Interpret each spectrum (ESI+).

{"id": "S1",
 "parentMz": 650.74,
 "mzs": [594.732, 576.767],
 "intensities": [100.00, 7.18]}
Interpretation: Likely inorganic or metal-containing ion. (p = 0.65). It comes off at 76.6 min.

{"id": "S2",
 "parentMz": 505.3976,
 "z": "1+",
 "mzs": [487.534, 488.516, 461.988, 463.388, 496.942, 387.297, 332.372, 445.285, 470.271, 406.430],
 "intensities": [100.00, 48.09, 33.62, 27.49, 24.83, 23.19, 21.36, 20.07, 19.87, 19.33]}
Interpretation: No formula scored well. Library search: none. It comes off at 80.2 min.

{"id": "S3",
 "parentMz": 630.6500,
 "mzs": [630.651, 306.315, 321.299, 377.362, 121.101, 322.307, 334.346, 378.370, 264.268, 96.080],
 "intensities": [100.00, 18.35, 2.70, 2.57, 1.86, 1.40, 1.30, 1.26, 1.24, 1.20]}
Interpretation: Low-mass fragments fit 121.101 C9H13+, 96.080 C6H10N+. No formula scored well. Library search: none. It comes off at 72.0 min.

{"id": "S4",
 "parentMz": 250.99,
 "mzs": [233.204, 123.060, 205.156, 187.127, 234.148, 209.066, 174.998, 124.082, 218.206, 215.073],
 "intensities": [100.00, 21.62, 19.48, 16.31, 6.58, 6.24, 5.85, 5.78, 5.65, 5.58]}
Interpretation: Likely inorganic or metal-containing ion. A better scan would help confirm this. (p = 0.78). It comes off at 81.8 min.

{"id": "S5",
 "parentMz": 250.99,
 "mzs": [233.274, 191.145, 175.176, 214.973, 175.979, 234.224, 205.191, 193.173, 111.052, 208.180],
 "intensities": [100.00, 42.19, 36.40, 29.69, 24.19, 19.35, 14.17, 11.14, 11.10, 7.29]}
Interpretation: Likely inorganic or metal-containing ion. A better scan would help confirm this. (p = 0.78). It comes off at 83.4 min.

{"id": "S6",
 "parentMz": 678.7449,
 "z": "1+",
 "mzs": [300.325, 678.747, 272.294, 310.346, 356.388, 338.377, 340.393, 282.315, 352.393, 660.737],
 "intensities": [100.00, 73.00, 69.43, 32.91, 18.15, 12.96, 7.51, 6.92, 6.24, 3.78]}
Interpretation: No formula scored well. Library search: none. It comes off at 75.7 min.

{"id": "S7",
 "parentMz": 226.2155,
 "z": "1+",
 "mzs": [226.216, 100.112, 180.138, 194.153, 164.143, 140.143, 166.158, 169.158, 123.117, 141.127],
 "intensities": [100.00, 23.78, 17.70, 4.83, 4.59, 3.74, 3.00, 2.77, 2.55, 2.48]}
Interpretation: Low-mass fragments fit 169.158 C11H21O+, 166.158 C11H20N+, 141.127 C9H17O+, 140.143 C9H18N+, 123.117 C9H15+, 100.112 C6H14N+. No formula scored well. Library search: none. It comes off at 77.9 min.

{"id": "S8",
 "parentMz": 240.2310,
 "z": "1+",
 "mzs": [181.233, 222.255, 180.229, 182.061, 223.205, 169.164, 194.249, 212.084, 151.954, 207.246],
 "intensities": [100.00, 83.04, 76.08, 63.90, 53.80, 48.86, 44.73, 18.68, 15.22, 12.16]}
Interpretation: No formula scored well. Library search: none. It comes off at 87.1 min.

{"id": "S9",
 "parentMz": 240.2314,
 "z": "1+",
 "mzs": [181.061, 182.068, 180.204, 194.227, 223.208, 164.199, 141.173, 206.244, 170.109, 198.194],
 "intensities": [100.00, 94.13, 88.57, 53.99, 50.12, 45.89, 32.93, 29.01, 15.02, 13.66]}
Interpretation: No formula scored well. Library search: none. It comes off at 83.8 min.

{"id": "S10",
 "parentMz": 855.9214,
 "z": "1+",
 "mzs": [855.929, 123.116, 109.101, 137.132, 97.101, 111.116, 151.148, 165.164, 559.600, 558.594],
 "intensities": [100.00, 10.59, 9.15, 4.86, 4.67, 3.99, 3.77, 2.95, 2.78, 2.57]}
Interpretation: Low-mass fragments fit 165.164 C12H21+, 151.148 C11H19+, 137.132 C10H17+, 123.116 C9H15+, 111.116 C8H15+, 109.101 C8H13+, 97.101 C7H13+. No formula scored well. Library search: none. It comes off at 75.4 min.

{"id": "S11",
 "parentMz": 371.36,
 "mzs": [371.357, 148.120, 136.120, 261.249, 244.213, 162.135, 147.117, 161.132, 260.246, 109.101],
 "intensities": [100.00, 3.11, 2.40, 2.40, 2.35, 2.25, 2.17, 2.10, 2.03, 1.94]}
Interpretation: Low-mass fragments fit 161.132 C12H17+, 147.117 C11H15+, 109.101 C8H13+. No formula scored well. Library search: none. It comes off at 74.0 min.

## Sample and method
Source: Homo sapiens
Instrument: LTQ Orbitrap Velos
Treatment: icMERS-CoV infection
Method: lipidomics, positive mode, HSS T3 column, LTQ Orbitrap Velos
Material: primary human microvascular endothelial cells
Extract: MPLEx chloroform phase (lipids)
Time: 0 h
Dataset: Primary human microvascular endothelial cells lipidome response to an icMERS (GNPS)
